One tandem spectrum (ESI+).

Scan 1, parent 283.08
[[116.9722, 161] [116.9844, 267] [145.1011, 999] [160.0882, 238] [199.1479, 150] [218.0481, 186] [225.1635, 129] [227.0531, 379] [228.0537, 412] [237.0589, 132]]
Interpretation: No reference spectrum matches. No formula scored well. Small ions: 145.1011 C11H13+. Retention 5.2 min.

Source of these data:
Source: Euphorbiaceae
Mass spectrometer: Q-Exactive Plus
Preparation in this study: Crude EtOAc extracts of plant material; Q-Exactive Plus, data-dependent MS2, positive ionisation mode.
Material: plant crude extract
Extract: ethyl acetate
Method: Q-Exactive Plus, ddMS2, positive mode
Setting: New Caledonia
Title: New Caledonian Euphorbiaceae part1
